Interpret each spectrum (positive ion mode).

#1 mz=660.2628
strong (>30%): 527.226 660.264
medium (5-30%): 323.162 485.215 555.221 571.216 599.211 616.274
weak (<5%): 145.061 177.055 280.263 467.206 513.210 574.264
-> Precursor loses CO2 to 616.274. Fragments with one fitting formula: 145.061 C5H9N2O3+. Formula candidates: C31H43NNaO13+ 0.42. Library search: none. tR 589 s.

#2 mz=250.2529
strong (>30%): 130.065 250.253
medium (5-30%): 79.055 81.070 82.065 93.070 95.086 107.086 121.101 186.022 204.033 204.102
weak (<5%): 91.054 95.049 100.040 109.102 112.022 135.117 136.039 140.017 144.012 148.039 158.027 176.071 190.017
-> Tentative composition C17H32N+. May be an in-source fragment. tR 589 s.

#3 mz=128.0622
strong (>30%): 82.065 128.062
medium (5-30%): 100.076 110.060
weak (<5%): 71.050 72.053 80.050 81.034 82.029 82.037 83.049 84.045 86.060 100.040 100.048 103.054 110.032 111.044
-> No formula scored well. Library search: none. tR 589 s.

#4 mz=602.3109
strong (>30%): 162.022 [C5H8NO3S+] 277.216 [C18H29O2+]
medium (5-30%): 76.022 [C2H6NS+] 79.054 [C6H7+] 81.070 [C6H9+] 84.045 [C4H6NO+] 91.054 [C7H7+] 93.070 [C7H9+] 95.086 [C7H11+] 105.070 [C8H9+] 107.086 [C8H11+] 109.101 [C8H13+] 116.017 [C4H6NOS+] 119.086 [C9H11+] 121.101 [C9H13+] 130.050 [C5H8NO3+] 131.086 [C10H11+] 133.101 [C10H13+] 135.117 [C10H15+] 144.012 [C5H6NO2S+] 145.101 [C11H13+] 147.117 [C11H15+] 149.133 [C11H17+] 159.117 [C12H15+] 161.133 [C12H17+] 179.049 259.206 [C18H27O+] 275.201 [C18H27O2+] 370.242 [C20H36NO3S+] 455.258 [C23H39N2O5S+] 473.269 [C23H41N2O6S+] 527.280 [C26H43N2O7S+ (C2H5NO2 lost)] 602.312 [C28H48N3O9S+ precursor]
weak (<5%): 173.133 [C13H17+] 309.188 [C18H29O2S+] 352.232 [C20H34NO2S+]
-> C28H48N3O9S+; most likely C28H47N3O9S as [M+H]+. No structure assigned. Class: Carboxylic acids and derivatives. Confidence 0.80. tR 593 s.

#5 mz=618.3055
strong (>30%): 109.101 [C8H13+] 139.112 [C9H15O+] 155.107 [C9H15O2+] 173.118 [C9H17O3+] 179.049 293.211 [C18H29O3+] 308.091 311.222 [C18H31O4+]
medium (5-30%): 71.086 [C5H11+] 76.022 [C2H6NS+] 79.055 [C6H7+] 81.070 [C6H9+] 83.049 [C5H7O+] 83.086 [C6H11+] 84.045 [C4H6NO+] 93.070 [C7H9+] 95.049 [C6H7O+] 95.086 [C7H11+] 99.081 [C6H11O+] 107.086 [C8H11+] 116.017 [C4H6NOS+] 119.086 [C9H11+] 121.101 [C9H13+] 127.112 [C8H15O+] 130.050 [C5H8NO3+] 137.096 [C9H13O+] 144.012 [C5H6NO2S+] 145.061 [C5H9N2O3+] 151.112 [C10H15O+] 162.022 [C5H8NO3S+] 165.128 [C11H17O+] 177.128 [C12H17O+] 195.138 [C12H19O2+] 233.059 275.201 [C18H27O2+] 447.348
-> C28H48N3O10S+; most likely C28H47N3O10S as [M+H]+. No structure assigned. Class: Carboxylic acids and derivatives. Confidence 0.70. tR 593 s.

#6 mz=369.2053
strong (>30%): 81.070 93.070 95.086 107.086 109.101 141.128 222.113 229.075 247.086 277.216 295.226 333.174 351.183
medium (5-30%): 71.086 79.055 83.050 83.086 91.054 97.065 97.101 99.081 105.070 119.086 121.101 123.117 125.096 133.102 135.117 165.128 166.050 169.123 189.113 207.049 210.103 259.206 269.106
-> Fragments with one fitting formula: 169.123 C10H17O2+, 165.128 C11H17O+, 141.128 C9H17O+, 135.117 C10H15+, 133.102 C10H13+, 125.096 C8H13O+, 123.117 C9H15+, 121.101 C9H13+, 119.086 C9H11+, 109.101 C8H13+, 107.086 C8H11+, 105.070 C8H9+, 99.081 C6H11O+, 97.101 C7H13+, 97.065 C6H9O+, 95.086 C7H11+, 93.070 C7H9+, 91.054 C7H7+, 83.086 C6H11+, 83.050 C5H7O+, 81.070 C6H9+, 79.055 C6H7+, 71.086 C5H11+. No formula scored well. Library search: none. tR 594 s.

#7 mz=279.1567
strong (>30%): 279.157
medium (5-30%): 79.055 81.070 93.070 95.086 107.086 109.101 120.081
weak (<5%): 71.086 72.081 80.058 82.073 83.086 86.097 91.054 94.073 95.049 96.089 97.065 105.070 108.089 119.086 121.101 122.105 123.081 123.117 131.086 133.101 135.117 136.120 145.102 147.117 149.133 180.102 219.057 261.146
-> Precursor loses H2O to 261.146. Fragments with one fitting formula: 149.133 C11H17+, 135.117 C10H15+, 123.117 C9H15+, 123.081 C8H11O+, 121.101 C9H13+, 120.081 C8H10N+, 109.101 C8H13+, 107.086 C8H11+, 97.065 C6H9O+, 95.086 C7H11+, 95.049 C6H7O+, 93.070 C7H9+, 86.097 C5H12N+, 83.086 C6H11+, 81.070 C6H9+, 79.055 C6H7+, 72.081 C4H10N+, 71.086 C5H11+. No formula scored well. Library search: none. tR 596 s.

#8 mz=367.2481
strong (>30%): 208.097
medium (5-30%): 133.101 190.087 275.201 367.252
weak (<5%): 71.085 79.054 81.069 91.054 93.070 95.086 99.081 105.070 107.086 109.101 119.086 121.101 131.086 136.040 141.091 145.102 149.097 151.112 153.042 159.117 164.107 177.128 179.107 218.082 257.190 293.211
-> Ion formula C21H35O5+; adduct and structure open. This scan alone may not settle the call. Much of the strong signal is not assigned to this ion. tR 597 s.

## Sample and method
Sample origin: Solanum lycopersicum
Mass spectrometer: Q Exactive
Sample metadata: method: Scherzo column, positive ESI, Q Exactive; extract: methanol-water (1:1); material: Endocarp
Title: Tomato Endophyte Positive Mode
